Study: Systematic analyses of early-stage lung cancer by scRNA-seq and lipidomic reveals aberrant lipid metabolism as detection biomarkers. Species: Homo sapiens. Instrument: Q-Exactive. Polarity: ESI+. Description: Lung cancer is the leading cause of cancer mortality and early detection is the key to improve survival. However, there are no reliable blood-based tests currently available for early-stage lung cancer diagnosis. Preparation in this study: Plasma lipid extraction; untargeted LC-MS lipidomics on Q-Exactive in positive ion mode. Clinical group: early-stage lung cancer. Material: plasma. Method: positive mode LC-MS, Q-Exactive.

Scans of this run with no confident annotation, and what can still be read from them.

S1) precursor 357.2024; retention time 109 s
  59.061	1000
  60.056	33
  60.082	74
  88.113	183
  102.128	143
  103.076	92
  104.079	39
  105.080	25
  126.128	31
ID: Fragments with one fitting formula: 102.128 C6H16N+, 88.113 C5H14N+, 60.082 C3H10N+, 59.061 C2H7N2+. Formula candidates: C17H29N2O6+, score 0.44. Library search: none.

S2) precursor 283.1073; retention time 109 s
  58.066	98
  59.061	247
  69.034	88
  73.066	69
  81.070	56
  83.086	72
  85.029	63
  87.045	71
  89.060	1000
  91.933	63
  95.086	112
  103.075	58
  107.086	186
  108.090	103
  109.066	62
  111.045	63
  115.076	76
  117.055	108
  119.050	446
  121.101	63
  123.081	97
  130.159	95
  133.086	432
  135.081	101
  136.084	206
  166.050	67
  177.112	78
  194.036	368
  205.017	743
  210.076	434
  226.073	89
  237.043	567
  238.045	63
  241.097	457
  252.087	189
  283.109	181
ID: Losses from the precursor: C2H2O to 241.097. Tentative composition C16H15N2O3+. The call may need more than this one scan.

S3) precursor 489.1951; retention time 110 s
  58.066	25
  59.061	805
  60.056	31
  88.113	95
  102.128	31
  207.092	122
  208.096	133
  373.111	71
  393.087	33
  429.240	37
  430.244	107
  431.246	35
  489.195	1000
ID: Ion formula C20H34NaO12+; adduct and structure open. Another ion of the same compound would help confirm this.

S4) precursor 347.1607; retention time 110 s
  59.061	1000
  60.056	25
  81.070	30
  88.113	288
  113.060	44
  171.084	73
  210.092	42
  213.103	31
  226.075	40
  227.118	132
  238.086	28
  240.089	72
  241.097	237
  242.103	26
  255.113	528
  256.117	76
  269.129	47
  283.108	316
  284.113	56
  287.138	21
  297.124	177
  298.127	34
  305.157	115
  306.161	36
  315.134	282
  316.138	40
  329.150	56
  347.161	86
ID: Losses from the precursor: CH4O to 315.134. Likely formula C18H22N2O5 ([M+H]+, ion C18H23N2O5+). A better scan would help confirm this.

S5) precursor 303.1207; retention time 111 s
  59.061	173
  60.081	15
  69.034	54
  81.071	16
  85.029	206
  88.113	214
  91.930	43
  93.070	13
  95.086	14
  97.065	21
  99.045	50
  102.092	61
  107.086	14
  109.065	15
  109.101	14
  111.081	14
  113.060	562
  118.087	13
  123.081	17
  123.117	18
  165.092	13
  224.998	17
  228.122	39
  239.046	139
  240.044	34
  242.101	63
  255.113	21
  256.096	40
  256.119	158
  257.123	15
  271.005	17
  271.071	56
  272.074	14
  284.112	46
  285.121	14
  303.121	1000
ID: Tentative composition C15H20NaO5+. Another ion of the same compound would help confirm this.

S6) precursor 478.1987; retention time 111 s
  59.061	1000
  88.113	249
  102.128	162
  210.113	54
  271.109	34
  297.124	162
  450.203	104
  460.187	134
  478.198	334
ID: Tentative composition C26H28N3O6+. A better scan would help confirm this.

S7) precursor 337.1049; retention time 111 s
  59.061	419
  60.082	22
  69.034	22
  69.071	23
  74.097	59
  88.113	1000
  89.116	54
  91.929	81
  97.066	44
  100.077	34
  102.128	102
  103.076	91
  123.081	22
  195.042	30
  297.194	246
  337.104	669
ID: Tentative composition C15H22KO6+. Another ion of the same compound would help confirm this. Much of the strong signal is not assigned to this ion.

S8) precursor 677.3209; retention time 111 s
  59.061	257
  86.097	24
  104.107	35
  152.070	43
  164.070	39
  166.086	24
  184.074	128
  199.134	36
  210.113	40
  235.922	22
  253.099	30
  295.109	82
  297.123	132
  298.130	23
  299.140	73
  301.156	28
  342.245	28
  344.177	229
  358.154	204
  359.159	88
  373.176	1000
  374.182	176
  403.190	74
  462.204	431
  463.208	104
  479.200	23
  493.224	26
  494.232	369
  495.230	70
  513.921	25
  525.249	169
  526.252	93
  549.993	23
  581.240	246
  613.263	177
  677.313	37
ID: Main product ions: 462.204 C26H28N3O5+, 59.061 C2H7N2+. Tentative composition C36H45N4O9+.
